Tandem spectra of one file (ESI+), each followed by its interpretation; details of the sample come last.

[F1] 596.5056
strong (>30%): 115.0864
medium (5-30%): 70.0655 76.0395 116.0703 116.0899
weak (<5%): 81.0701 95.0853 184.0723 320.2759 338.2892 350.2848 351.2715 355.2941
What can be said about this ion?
Tentatively CCCCCCC=CCCCCCCCC(=O)OC(CCCCCC)CCCCCCC(=O)NC(CCCN)C(=O)O or a related isomer (C35H66N2O5, [M+H]+). The selected precursor is its M+1 isotope peak. Confidence 0.50. Elutes at 26.3 min.

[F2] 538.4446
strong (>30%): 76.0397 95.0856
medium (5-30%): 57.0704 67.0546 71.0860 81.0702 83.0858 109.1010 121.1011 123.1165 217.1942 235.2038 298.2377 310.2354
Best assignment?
Tentatively CCCCCC=CCCCCCCCC(=O)OC(CCCCCCC)CCCCCCC(=O)NCC(=O)O or a related isomer (C32H59NO5, [M+H]+). Likely class: Carboxylic acids and derivatives. Confidence 0.51. Elutes at 26.3 min.
Assigned peaks: 57.0704 = C4H9+; 67.0546 = C5H7+; 71.0860 = C5H11+; 76.0397 = C2H6NO2+; 81.0702 = C6H9+; 83.0858 = C6H11+; 95.0856 = C7H11+; 109.1010 = C8H13+; 121.1011 = C9H13+; 123.1165 = C9H15+; 217.1942 = C16H25+; 298.2377 = C17H32NO3+

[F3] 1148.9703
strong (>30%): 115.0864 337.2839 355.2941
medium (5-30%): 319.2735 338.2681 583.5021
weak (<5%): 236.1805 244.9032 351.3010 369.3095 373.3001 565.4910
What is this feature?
Likely formula C34H63NO5 ([2M+NH4]+, ion C68H130N3O10+). Likely class: Carboxylic acids and derivatives. This ion alone may not settle the call. Confidence 0.82. Elutes at 26.4 min.
Assigned peaks: 115.0864 = C5H11N2O+; 319.2735 = C20H35N2O+; 337.2839 = C20H37N2O2+; 338.2681 = C20H36NO3+; 351.3010 = C21H39N2O2+; 355.2941 = C20H39N2O3+

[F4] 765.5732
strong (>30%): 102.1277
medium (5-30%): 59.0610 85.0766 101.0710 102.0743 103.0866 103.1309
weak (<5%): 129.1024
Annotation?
By mass alone: 103.0866 C4H11N2O+, 102.1277 C6H16N+, 101.0710 C4H9N2O+. Elutes at 26.5 min.

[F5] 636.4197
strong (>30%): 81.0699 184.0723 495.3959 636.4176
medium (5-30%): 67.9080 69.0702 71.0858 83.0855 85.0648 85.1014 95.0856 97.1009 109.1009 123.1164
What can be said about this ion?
Candidate ion formulas, none certain: C32H63NO9P+ (90% of fragment height). If right, neutral C32H62NO9P, [M+H]+. If C32H63NO9P+: peaks explained: 495.3959 C30H56O3P+, 184.0723 C5H15NO4P+, 123.1164 C9H15+, 109.1009 C8H13+, 97.1009 C7H13+, 95.0856 C7H11+, 85.1014 C6H13+, 85.0648 C5H9O+, 83.0855 C6H11+, 81.0699 C6H9+, 71.0858 C5H11+, 69.0702 C5H9+. Elutes at 26.7 min.

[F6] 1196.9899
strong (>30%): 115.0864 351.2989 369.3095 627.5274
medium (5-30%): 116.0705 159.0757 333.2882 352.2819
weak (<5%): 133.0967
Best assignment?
By mass alone: 159.0757 C6H11N2O3+, 116.0705 C5H10NO2+, 115.0864 C5H11N2O+. Elutes at 26.8 min.

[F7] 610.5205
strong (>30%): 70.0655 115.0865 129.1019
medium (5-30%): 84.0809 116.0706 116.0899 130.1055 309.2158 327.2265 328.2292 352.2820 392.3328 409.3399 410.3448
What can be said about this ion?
Tentatively CCCCC=CCCCCCCCC(=O)OC(CCCCCCCC)CCCCCCCC(=O)NC(CCCN)C(=O)O or a related isomer (C36H68N2O5, [M+H]+). Likely class: Carboxylic acids and derivatives. The selected precursor is its M+1 isotope peak. Confidence 0.51. Elutes at 26.9 min.

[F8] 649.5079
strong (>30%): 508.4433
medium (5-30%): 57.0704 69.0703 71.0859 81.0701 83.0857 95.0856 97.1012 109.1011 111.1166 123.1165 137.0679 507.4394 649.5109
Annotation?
Tentative composition C36H70N2NaO6+. This ion alone may not settle the call. Confidence 0.63. Elutes at 26.9 min.
Assigned peaks: 57.0704 = C4H9+; 69.0703 = C5H9+; 71.0859 = C5H11+; 81.0701 = C6H9+; 83.0857 = C6H11+; 95.0856 = C7H11+; 97.1012 = C7H13+; 109.1011 = C8H13+; 111.1166 = C8H15+; 123.1165 = C9H15+; 137.0679 = C5H10N2NaO+; 649.5109 = precursor

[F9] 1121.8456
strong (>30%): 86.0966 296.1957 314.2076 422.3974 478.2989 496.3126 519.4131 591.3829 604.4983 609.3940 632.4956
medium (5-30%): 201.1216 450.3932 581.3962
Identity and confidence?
By mass alone: 86.0966 C5H12N+. Possible markers: 86.0966 (leucine or isoleucine immonium). Elutes at 26.9 min.

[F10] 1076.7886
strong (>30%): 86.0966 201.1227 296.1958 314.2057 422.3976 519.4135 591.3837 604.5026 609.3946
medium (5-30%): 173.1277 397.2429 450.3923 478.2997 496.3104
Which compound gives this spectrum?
By mass alone: 86.0966 C5H12N+. Possible markers: 86.0966 (leucine or isoleucine immonium). Elutes at 26.9 min.

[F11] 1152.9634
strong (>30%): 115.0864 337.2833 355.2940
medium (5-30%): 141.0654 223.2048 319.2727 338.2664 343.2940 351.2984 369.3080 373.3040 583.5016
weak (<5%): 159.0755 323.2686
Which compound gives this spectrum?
By mass alone: 141.0654 C6H9N2O2+, 115.0864 C5H11N2O+. Elutes at 26.9 min.

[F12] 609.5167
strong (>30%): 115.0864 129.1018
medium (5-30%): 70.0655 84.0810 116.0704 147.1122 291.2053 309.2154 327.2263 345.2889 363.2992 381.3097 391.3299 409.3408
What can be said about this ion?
Tentatively CCCCC=CCCCCCCCC(=O)OC(CCCCCCCC)CCCCCCCC(=O)NC(CCCN)C(=O)O or a related isomer (C36H68N2O5, [M+H]+). Likely class: Carboxylic acids and derivatives. Confidence 0.51. Elutes at 27.0 min.
Assigned peaks: 70.0655 = C4H8N+; 84.0810 = C5H10N+; 115.0864 = C5H11N2O+; 116.0704 = C5H10NO2+; 129.1018 = C6H13N2O+; 147.1122 = C6H15N2O2+; 291.2053 = C17H27N2O2+; 327.2263 = C17H31N2O4+; 363.2992 = C22H39N2O2+; 381.3097 = C22H41N2O3+; 391.3299 = C24H43N2O2+; 409.3408 = C24H45N2O3+

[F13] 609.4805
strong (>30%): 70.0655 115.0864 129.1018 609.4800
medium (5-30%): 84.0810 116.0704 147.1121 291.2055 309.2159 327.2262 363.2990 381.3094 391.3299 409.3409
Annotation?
Likely formula C35H64N2O6 ([M+H]+, ion C35H65N2O6+). Confidence 0.77. Elutes at 27.0 min.
Assigned peaks: 70.0655 = C4H8N+; 84.0810 = C5H10N+; 115.0864 = C5H11N2O+; 116.0704 = C5H10NO2+; 129.1018 = C6H13N2O+; 147.1121 = C6H15N2O2+; 291.2055 = C17H27N2O2+; 309.2159 = C17H29N2O3+; 327.2262 = C17H31N2O4+; 363.2990 = C22H39N2O2+; 381.3094 = C22H41N2O3+; 391.3299 = C24H43N2O2+; 409.3409 = C24H45N2O3+; 609.4800 = precursor

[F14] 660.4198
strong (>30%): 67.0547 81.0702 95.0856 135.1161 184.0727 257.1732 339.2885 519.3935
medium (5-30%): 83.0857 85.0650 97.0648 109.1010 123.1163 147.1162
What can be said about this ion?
Tentative composition C34H63NO9P+. Confidence 0.71. Elutes at 27.0 min.
Assigned peaks: 67.0547 = C5H7+; 81.0702 = C6H9+; 83.0857 = C6H11+; 85.0650 = C5H9O+; 95.0856 = C7H11+; 97.0648 = C6H9O+; 109.1010 = C8H13+; 123.1163 = C9H15+; 135.1161 = C10H15+; 147.1162 = C11H15+; 184.0727 = C5H15NO4P+; 339.2885 = C21H39O3+; 519.3935 = C32H56O3P+ (C2H7NO6 lost)

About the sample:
Sample origin: Vibrio lentus
Acquired on: Q Exactive Plus
Preparation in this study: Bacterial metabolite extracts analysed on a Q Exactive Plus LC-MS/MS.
Setting: Wadden Sea isolate
Material: bacterial metabolite extract
Title: microbeMASST submission MPI Bremen
